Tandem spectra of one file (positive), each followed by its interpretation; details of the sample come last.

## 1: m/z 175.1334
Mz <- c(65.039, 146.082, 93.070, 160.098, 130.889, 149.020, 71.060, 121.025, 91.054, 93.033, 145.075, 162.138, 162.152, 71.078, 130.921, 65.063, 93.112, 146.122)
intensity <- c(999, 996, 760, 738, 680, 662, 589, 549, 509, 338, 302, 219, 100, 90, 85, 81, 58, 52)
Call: No annotation. Retention 973 s.

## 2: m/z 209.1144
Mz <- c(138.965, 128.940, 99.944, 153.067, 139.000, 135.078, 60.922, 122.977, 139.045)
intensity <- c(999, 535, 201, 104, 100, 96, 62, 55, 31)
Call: Tentative composition C10H18NaO3+. Possibly formed in the source. Some main peaks are unassigned, so the spectrum may be mixed. Retention 856 s.

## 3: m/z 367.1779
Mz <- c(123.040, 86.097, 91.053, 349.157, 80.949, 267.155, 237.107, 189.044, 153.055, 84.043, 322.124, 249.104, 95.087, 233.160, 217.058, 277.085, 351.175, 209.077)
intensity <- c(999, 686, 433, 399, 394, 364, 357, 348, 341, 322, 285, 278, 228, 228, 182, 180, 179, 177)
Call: No confident match or formula. Retention 845 s.

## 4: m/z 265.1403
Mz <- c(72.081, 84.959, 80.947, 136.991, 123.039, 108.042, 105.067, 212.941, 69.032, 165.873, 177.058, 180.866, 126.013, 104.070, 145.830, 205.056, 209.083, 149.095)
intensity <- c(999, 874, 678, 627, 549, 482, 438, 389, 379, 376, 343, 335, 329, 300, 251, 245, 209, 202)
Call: Unassigned. Retention 746 s.

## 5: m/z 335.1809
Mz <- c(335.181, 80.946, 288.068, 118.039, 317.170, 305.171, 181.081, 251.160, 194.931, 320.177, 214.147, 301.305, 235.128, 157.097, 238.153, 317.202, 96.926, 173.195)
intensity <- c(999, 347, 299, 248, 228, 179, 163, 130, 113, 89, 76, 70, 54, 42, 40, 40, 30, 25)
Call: Neutral losses: H2O to 317.170, CH2O to 305.171. Retention 804 s.

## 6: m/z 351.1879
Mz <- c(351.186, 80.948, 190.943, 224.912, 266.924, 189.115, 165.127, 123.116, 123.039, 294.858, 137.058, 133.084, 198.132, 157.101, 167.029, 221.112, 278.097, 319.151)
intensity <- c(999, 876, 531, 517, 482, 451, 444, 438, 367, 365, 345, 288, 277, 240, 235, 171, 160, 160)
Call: Not annotated. Retention 874 s.

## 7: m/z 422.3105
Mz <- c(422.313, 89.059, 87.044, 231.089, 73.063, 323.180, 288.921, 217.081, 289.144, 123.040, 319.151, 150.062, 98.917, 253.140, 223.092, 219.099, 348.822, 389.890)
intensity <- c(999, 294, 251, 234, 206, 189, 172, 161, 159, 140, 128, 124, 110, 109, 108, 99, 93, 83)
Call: Unassigned. Retention 795 s.

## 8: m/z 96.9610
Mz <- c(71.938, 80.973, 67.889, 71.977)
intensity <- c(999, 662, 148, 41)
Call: Reads as inorganic or metal-containing ion. Retention 880 s.

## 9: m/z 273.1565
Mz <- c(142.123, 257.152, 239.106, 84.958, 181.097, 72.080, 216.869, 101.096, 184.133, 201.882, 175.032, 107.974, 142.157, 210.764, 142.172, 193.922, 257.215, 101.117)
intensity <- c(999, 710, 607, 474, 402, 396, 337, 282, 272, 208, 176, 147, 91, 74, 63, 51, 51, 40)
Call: No confident match or formula. Retention 964 s.

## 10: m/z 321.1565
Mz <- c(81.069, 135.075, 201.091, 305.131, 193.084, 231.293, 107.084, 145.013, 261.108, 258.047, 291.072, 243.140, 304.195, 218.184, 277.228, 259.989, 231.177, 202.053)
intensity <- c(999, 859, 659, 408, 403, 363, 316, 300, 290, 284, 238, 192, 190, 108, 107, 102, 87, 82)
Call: Unknown. Retention 815 s.

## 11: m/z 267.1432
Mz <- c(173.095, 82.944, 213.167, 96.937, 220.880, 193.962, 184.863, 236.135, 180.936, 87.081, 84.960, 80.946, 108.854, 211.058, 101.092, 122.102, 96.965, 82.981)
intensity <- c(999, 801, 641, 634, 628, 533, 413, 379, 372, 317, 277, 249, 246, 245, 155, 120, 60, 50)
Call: Neutral losses: C6H12O6 to 87.081. Retention 820 s.

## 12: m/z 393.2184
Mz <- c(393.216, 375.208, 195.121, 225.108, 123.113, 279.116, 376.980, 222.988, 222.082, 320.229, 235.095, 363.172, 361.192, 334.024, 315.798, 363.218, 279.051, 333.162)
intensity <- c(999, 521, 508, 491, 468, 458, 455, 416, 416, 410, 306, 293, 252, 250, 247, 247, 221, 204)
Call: Neutral losses: H2O to 375.208, CH4O to 361.192. Retention 850 s.

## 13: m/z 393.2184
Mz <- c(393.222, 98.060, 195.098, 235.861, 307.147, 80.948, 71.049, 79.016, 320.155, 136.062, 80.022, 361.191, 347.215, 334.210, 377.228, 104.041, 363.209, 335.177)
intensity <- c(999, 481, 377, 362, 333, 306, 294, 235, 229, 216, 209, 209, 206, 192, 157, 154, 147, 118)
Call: Neutral losses: CH2O to 363.209, CH4O to 361.191. Retention 918 s.

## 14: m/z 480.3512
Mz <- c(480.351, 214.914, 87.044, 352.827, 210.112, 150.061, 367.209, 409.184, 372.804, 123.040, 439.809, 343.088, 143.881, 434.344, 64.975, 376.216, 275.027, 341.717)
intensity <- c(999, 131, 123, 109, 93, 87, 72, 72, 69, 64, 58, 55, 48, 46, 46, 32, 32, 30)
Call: Neutral losses: CH2O2 to 434.344. Retention 861 s.

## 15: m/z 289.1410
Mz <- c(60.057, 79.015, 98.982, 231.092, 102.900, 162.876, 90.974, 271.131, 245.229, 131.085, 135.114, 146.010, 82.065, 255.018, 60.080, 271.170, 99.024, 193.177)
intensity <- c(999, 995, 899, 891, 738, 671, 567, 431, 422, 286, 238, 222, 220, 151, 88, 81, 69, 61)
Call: Neutral losses: H2O to 271.131. Main product ions: 271.131 C15H20NaO3+, 131.085 C10H11+, 79.015 C3H4NaO+. Tentative composition C15H22NaO4+. Some main peaks are unassigned, so the spectrum may be mixed. Retention 875 s.

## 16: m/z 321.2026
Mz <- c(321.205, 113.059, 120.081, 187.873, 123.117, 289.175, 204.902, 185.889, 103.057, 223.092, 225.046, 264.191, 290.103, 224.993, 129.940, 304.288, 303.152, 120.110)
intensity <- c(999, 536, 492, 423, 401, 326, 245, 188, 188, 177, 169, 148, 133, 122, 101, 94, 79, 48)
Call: Neutral losses: CH4O to 289.175. Retention 956 s.

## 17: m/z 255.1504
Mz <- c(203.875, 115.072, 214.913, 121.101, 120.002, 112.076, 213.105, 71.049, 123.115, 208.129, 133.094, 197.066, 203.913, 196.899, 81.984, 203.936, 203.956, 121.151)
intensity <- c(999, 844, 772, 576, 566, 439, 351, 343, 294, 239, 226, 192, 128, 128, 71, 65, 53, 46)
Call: Unknown. Retention 885 s.

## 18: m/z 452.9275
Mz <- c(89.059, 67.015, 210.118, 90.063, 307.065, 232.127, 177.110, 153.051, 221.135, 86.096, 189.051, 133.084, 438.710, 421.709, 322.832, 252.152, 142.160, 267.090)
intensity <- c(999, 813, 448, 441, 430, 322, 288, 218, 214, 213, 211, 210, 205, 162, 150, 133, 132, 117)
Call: Not annotated. Retention 893 s.

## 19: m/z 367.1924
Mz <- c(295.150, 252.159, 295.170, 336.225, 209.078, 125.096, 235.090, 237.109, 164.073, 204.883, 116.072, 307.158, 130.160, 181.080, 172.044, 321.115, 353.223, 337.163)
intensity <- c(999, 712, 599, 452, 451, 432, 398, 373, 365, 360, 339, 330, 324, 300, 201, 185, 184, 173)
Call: Not annotated. Retention 858 s.

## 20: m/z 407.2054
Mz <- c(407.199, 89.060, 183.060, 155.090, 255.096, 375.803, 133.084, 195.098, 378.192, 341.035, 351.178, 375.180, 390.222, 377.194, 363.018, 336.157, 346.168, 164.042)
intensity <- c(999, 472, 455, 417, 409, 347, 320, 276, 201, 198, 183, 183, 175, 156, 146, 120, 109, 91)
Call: Neutral losses: CH2O to 377.194, CH4O to 375.180. Retention 820 s.

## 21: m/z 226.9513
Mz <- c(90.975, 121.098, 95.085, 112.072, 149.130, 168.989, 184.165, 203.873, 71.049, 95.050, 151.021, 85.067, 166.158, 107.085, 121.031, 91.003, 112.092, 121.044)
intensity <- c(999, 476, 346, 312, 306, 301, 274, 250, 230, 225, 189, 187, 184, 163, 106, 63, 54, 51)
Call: No annotation. Retention 867 s.

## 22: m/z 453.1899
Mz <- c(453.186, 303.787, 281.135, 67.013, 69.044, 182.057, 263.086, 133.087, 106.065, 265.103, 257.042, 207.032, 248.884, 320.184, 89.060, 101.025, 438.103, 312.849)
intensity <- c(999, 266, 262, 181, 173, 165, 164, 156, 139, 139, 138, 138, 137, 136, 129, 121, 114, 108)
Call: Tentative composition C24H30NaO7+. This scan alone may not settle the call. Retention 951 s.

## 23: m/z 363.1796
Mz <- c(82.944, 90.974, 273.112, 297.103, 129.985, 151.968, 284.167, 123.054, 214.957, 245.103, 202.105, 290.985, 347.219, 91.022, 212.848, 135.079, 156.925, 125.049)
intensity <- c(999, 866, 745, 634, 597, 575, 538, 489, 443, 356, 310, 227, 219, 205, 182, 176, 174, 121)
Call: Tentative composition C20H27O6+. Some main peaks are unassigned, so the spectrum may be mixed. Retention 902 s.

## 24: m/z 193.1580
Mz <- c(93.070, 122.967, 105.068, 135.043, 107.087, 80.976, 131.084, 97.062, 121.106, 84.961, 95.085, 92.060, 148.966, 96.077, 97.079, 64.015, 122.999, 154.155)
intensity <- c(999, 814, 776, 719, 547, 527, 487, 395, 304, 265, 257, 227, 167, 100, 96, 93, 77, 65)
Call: Fragment formulas: 131.084 C10H11+, 95.085 C7H11+, 93.070 C7H9+. Tentative composition C13H21O+. Some main peaks are unassigned, so the spectrum may be mixed. Retention 964 s.

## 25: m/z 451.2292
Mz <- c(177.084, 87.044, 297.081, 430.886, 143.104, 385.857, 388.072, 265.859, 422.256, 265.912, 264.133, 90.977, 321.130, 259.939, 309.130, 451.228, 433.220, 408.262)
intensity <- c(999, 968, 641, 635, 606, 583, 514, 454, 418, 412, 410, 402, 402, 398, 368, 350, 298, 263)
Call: Neutral losses: H2O to 433.220. Retention 874 s.

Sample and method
Organism: Homo sapiens
MS platform: 6540 Q-TOF LC/MS
Study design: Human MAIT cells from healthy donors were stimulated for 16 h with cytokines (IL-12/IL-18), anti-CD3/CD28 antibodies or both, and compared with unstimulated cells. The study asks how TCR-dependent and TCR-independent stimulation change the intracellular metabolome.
Time: 16 h
Material: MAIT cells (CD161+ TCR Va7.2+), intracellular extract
Treatment: unstimulated control
Title: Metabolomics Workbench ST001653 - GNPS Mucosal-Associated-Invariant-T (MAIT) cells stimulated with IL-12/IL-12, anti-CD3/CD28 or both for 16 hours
